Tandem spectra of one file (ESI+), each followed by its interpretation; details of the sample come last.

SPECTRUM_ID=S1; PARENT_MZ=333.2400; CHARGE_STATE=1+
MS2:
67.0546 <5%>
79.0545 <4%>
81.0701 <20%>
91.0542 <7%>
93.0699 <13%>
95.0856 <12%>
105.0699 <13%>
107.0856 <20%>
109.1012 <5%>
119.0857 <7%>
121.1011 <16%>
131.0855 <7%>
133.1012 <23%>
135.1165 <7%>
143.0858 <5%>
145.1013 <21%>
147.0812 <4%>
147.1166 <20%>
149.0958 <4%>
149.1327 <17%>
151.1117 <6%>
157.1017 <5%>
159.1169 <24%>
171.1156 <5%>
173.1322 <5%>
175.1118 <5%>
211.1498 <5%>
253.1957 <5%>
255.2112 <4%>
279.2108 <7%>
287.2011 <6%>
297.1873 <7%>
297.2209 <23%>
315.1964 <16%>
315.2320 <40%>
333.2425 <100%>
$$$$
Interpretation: Low-mass fragments fit 151.1117 C10H15O+, 149.1327 C11H17+, 135.1165 C10H15+, 133.1012 C10H13+, 131.0855 C10H11+, 121.1011 C9H13+, 119.0857 C9H11+, 109.1012 C8H13+, 107.0856 C8H11+, 105.0699 C8H9+, 95.0856 C7H11+, 93.0699 C7H9+, 91.0542 C7H7+, 81.0701 C6H9+, 79.0545 C6H7+, 67.0546 C5H7+. No confident formula. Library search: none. RT = 238 s

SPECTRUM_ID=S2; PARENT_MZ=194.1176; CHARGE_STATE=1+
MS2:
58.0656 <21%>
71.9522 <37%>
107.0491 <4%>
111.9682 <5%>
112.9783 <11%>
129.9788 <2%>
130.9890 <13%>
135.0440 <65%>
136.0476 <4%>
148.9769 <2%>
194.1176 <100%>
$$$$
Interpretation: C11H16NO2+; most likely C11H16NO2 as [M]+. No structure assigned. RT = 239 s.
Structure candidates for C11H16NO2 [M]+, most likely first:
  0.48 (4-carboxyphenyl)methyl-trimethylazanium, C[N+](C)(C)Cc1ccc(C(=O)O)cc1
  0.03 (3-carboxyphenyl)methyl-trimethylazanium, C[N+](C)(C)Cc1cccc(C(=O)O)c1
  0.49 other
Peaks:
  58.0656 C3H8N+ (loss of C8H8O2)
  107.0491 C7H7O+ (loss of C4H9NO)
  135.0440 C8H7O2+ (loss of C3H9N)
  194.1176 C11H16NO2+ (precursor)

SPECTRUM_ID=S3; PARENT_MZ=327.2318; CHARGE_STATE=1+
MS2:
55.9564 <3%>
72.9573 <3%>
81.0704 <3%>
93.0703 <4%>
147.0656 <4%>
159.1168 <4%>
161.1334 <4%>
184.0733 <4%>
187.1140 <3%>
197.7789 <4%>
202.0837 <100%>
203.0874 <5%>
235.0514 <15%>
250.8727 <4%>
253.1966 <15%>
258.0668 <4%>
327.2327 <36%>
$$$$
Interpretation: Composition C22H31O2+; not identified further. This scan alone may not settle the call. RT = 239 s

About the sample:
Sample origin: Rattus
MS platform: Q Exactive
Preparation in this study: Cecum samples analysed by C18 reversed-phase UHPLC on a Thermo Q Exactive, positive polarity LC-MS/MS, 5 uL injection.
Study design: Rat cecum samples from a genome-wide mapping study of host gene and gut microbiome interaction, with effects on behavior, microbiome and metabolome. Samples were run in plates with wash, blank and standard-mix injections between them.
Material: cecum
Method: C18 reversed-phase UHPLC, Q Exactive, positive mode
Project: SEED - Rat Cecum
